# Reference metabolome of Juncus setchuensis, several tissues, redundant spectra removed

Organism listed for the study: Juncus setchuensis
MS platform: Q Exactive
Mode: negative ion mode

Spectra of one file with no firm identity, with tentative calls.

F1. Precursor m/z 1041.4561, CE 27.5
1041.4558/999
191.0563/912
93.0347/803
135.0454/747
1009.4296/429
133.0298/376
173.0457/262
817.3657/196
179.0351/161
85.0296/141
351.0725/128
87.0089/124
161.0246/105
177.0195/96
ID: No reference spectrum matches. No formula scored well. Losses from the precursor: CH4O to 1009.4296. Low-mass fragments fit 93.0347 C6H5O-, 87.0089 C3H3O3-, 85.0296 C4H5O2-.

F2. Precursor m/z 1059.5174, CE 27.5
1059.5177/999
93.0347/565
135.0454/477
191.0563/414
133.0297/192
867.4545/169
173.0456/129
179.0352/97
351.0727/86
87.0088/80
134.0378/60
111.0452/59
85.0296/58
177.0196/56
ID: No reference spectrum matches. No formula scored well. Low-mass fragments fit 111.0452 C6H7O2-, 93.0347 C6H5O-, 87.0088 C3H3O3-, 85.0296 C4H5O2-.

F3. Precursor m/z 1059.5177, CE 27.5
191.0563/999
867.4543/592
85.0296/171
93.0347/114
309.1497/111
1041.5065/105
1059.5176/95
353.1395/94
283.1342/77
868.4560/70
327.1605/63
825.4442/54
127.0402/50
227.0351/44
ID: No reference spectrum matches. No formula scored well. Losses from the precursor: H2O to 1041.5065. Low-mass fragments fit 93.0347 C6H5O-, 85.0296 C4H5O2-.

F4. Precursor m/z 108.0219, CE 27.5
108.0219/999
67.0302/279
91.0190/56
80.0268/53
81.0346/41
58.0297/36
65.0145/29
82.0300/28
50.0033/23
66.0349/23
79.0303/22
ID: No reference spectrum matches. No formula scored well. Losses from the precursor: CO to 80.0268. Low-mass fragments fit 58.0297 C2H4NO-.

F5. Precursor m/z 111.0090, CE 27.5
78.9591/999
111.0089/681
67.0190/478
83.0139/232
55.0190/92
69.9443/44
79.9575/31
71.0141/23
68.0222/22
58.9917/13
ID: Likely formula C5H4O3 ([M-H]-, ion C5H3O3-).

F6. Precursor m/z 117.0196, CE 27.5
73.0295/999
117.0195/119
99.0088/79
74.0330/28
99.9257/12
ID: [M-H]- of C4H6O4, probably Succinic acid, O=C(O)CCC(=O)O. (p = 0.73).
Ranked candidates for C4H6O4 [M-H]-: Succinic acid, O=C(O)CCC(=O)O 0.73; other 0.27
Annotated peaks: 73.0295 = C3H5O2- (CO2 lost); 99.0088 = C4H3O3- (H2O lost); 117.0195 = precursor

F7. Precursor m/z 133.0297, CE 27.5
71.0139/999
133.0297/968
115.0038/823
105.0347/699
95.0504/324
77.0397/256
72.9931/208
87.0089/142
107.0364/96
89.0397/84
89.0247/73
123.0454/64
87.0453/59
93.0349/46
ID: Likely formula C8H6O2 ([M-H]-, ion C8H5O2-).

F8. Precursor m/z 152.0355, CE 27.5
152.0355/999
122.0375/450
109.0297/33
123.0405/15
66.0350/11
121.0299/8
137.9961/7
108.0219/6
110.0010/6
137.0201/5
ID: The ion is C7H6NO3-.

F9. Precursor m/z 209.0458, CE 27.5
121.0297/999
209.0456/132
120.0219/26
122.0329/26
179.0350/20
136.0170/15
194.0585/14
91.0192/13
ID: [M-H]- of C10H10O5; best candidate, uncertain: 4-[(2-hydroxyethoxy)carbonyl]benzoic acid, O=C(O)c1ccc(C(=O)OCCO)cc1. Class: Benzene and substituted derivatives. (p = 0.51).
Ranked candidates for C10H10O5 [M-H]-: 4-[(2-hydroxyethoxy)carbonyl]benzoic acid, O=C(O)c1ccc(C(=O)OCCO)cc1 0.51; other 0.49
Annotated peaks: 121.0297 = C7H5O2- (C3H4O3 lost); 209.0456 = precursor

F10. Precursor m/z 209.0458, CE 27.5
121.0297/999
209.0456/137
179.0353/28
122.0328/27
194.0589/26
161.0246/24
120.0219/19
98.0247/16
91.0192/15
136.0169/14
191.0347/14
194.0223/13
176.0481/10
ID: [M-H]- of C10H10O5; best candidate, uncertain: 4-[(2-hydroxyethoxy)carbonyl]benzoic acid, O=C(O)c1ccc(C(=O)OCCO)cc1. Class: Benzene and substituted derivatives. (p = 0.51).
Ranked candidates for C10H10O5 [M-H]-: 4-[(2-hydroxyethoxy)carbonyl]benzoic acid, O=C(O)c1ccc(C(=O)OCCO)cc1 0.51; other 0.49
Annotated peaks: 121.0297 = C7H5O2- (C3H4O3 lost); 209.0456 = precursor

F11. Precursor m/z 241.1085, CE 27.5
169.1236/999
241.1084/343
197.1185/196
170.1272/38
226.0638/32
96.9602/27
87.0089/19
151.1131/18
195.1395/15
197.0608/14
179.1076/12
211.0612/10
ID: A weak lead: FA 12:3;O3, C12H18O5, [M-H]-. (p = 0.76).
Annotated peaks: 169.1236 = C10H17O2- (C2O3 lost); 197.1185 = C11H17O3- (CO2 lost); 241.1084 = precursor

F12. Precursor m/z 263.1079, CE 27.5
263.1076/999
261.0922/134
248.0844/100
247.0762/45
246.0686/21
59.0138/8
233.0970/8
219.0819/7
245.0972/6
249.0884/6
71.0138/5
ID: The ion is C18H15O2-.

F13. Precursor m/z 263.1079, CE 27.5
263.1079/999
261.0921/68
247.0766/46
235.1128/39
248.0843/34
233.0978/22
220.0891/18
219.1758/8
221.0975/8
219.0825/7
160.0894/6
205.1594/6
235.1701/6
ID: The ion is C18H15O2-. (p = 1.00).
Annotated peaks: 219.0825 = C16H11O- (C2H4O lost); 220.0891 = C16H12O-•; 221.0975 = C16H13O- (C2H2O lost); 233.0978 = C17H13O- (CH2O lost); 235.1128 = C17H15O- (CO lost); 247.0766 = C17H11O2- (CH4 lost); 248.0843 = C17H12O2-•; 263.1079 = precursor

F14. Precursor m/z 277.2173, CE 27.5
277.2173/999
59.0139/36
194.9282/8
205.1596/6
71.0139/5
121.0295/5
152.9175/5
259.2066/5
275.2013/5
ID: Likely formula C18H30O2 ([M-H]-, ion C18H29O2-). Class: Fatty Acyls. (p = 0.97).
Annotated peaks: 59.0139 = C2H3O2-; 71.0139 = C3H3O2-; 121.0295 = C7H5O2- (C11H24 lost); 205.1596 = C14H21O- (C4H8O lost); 259.2066 = C18H27O- (H2O lost); 277.2173 = precursor

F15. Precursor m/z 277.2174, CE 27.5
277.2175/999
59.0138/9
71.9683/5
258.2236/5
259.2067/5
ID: A weak lead: FA 18:3, C18H30O2, [M-H]-. (p = 0.52).
Annotated peaks: 59.0138 = C2H3O2-; 259.2067 = C18H27O- (H2O lost); 277.2175 = precursor

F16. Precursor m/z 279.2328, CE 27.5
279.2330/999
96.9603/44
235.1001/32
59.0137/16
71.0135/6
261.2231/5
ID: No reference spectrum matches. No formula scored well. Losses from the precursor: H2O to 261.2231. Low-mass fragments fit 59.0137 C2H3O2-.

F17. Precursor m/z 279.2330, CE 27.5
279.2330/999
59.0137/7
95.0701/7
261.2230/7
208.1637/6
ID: Likely formula C18H32O2 ([M-H]-, ion C18H31O2-). (p = 0.90).
Annotated peaks: 59.0137 = C2H3O2-; 261.2230 = C18H29O- (H2O lost); 279.2330 = precursor

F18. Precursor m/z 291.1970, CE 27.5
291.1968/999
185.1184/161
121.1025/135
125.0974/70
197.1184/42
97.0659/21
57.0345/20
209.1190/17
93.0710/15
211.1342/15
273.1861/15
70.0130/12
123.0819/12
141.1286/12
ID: Likely the lipid FA 18:4;O (C18H28O3, [M-H]-). (p = 0.81).
Annotated peaks: 57.0345 = C3H5O-; 93.0710 = C7H9- (C11H18O3 lost); 97.0659 = C6H9O- (C12H18O2 lost); 121.1025 = C9H13- (C9H14O3 lost); 123.0819 = C8H11O- (C10H16O2 lost); 125.0974 = C8H13O- (C10H14O2 lost); 141.1286 = C9H17O- (C9H10O2 lost); 185.1184 = C10H17O3- (C8H10 lost); 197.1184 = C11H17O3- (C7H10 lost); 209.1190 = C12H17O3- (C6H10 lost); 211.1342 = C12H19O3- (C6H8 lost); 273.1861 = C18H25O2- (H2O lost); 291.1968 = precursor

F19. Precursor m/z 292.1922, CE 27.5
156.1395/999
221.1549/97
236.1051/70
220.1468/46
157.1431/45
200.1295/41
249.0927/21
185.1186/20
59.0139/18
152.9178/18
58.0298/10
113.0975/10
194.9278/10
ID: [M-H]- of C17H27NO3, probably Nonivamide, CCCCCCCCC(=O)NCc1ccc(O)c(OC)c1. Class: Phenols. (p = 0.74).
Ranked candidates for C17H27NO3 [M-H]-: Nonivamide, CCCCCCCCC(=O)NCc1ccc(O)c(OC)c1 0.74; Nordihydrocapsaicin, COc1cc(CNC(=O)CCCCCC(C)C)ccc1O 0.16; other 0.10
Annotated peaks: 156.1395 = C9H18NO- from *NC(=O)CCCCCCCC; 200.1295 = C10H18NO3- (C7H8 lost); 221.1549 = C14H21O2- (C3H5NO lost)

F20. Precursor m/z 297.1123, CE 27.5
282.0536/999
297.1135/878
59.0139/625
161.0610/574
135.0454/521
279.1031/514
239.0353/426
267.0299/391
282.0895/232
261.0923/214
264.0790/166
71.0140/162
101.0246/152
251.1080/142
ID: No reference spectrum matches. No formula scored well. Losses from the precursor: H2O to 279.1031, 2 H2O to 261.0923, CH2O2 to 251.1080. Low-mass fragments fit 101.0246 C4H5O3-, 71.0140 C3H3O2-, 59.0139 C2H3O2-.

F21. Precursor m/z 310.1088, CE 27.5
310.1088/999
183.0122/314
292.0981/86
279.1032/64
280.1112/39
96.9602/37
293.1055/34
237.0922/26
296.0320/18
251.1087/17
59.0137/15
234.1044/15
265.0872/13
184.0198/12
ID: Tentative composition C18H16NO4-.

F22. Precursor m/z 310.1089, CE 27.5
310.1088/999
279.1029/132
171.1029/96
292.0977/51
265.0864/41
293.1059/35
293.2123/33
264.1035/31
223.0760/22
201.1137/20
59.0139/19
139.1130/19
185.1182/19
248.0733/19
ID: The ion is C18H16NO4-.

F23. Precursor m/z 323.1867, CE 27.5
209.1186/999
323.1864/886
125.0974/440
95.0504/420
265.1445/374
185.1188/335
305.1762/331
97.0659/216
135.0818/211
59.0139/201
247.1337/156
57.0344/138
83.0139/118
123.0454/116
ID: A weak lead: FA 18:4;O3, C18H28O5, [M-H]-. (p = 0.50).
Annotated peaks: 57.0344 = C3H5O-; 59.0139 = C2H3O2-; 83.0139 = C4H3O2-; 95.0504 = C6H7O-; 97.0659 = C6H9O-; 123.0454 = C7H7O2-; 125.0974 = C8H13O- (C10H14O4 lost); 135.0818 = C9H11O- (C9H16O4 lost); 185.1188 = C10H17O3- (C8H10O2 lost); 209.1186 = C12H17O3- (C6H10O2 lost); 247.1337 = C15H19O3- (C3H8O2 lost); 265.1445 = C15H21O4- (C3H6O lost); 305.1762 = C18H25O4- (H2O lost); 323.1864 = precursor

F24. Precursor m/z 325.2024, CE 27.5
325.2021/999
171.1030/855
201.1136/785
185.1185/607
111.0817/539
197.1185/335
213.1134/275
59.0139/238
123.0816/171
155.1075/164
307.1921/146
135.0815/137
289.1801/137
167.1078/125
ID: A weak lead: FA 18:3;O3, C18H30O5, [M-H]-. (p = 0.61).
Annotated peaks: 59.0139 = C2H3O2-; 111.0817 = C7H11O-; 123.0816 = C8H11O-; 135.0815 = C9H11O- (C9H18O4 lost); 155.1075 = C9H15O2- (C9H14O3 lost); 167.1078 = C10H15O2- (C8H14O3 lost); 171.1030 = C9H15O3- (C9H14O2 lost); 185.1185 = C10H17O3- (C8H12O2 lost); 197.1185 = C11H17O3- (C7H12O2 lost); 201.1136 = C10H17O4- (C8H12O lost); 213.1134 = C11H17O4- (C7H12O lost); 307.1921 = C18H27O4- (H2O lost); 325.2021 = precursor

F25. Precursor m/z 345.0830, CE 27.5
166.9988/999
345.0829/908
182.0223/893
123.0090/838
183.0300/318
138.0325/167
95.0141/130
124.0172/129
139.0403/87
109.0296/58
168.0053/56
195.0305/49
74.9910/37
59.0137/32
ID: [M-H]- of C14H18O10; a weak lead is COc1cc(C(=O)O)cc(OC2OC(CO)C(O)C(O)C2O)c1O or something close to it. (p = 0.52).
Annotated peaks: 95.0141 = C5H3O2-; 109.0296 = C6H5O2-; 124.0172 = C6H4O3-•; 138.0325 = C7H6O3-•; 139.0403 = C7H7O3-; 182.0223 = C8H6O5-•; 183.0300 = C8H7O5- (C6H10O5 lost); 195.0305 = C9H7O5- (C5H10O5 lost); 345.0829 = precursor

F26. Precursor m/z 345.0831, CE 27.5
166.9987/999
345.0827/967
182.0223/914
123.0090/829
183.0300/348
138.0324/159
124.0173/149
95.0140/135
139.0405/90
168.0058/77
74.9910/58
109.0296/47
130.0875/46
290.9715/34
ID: [M-H]- of C14H18O10; a weak lead is COc1cc(C(=O)O)cc(OC2OC(CO)C(O)C(O)C2O)c1O or something close to it. (p = 0.52).
Annotated peaks: 95.0140 = C5H3O2-; 109.0296 = C6H5O2-; 124.0173 = C6H4O3-•; 138.0324 = C7H6O3-•; 139.0405 = C7H7O3-; 182.0223 = C8H6O5-•; 183.0300 = C8H7O5- (C6H10O5 lost); 345.0827 = precursor

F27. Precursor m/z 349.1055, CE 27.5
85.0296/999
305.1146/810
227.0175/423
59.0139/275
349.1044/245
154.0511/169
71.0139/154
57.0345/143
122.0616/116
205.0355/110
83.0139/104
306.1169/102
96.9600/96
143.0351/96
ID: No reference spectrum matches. No formula scored well. Low-mass fragments fit 154.0511 C7H8NO3-, 143.0351 C6H7O4-, 122.0616 C7H8NO-, 85.0296 C4H5O2-, 83.0139 C4H3O2-, 71.0139 C3H3O2-, 59.0139 C2H3O2-, 57.0345 C3H5O-.

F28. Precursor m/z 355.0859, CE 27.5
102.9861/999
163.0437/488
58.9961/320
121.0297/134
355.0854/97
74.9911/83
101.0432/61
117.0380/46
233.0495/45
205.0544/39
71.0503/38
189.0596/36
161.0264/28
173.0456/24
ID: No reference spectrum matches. Candidate ion formulas, none certain: C16H19O7S- (score 0.55, explains 87%). The first would be C16H20O7S as [M-H]-. Under C16H19O7S-: fragments: 233.0495 C9H13O5S-, 163.0437 C6H11O3S-, 121.0297 C7H5O2-, 117.0380 C5H9OS-, 102.9861 C3H3O2S-, 101.0432 C5H9S-, 74.9911 C2H3OS-, 58.9961 C2H3S-.

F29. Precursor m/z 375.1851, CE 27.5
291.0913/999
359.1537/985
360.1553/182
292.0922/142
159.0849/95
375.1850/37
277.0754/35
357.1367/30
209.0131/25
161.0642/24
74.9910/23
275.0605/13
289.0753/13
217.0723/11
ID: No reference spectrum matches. Candidate ion formulas, none certain: C18H31O6S- (score 0.20, explains 75%); C21H28ClN2O2- (score 0.11, explains 59%).
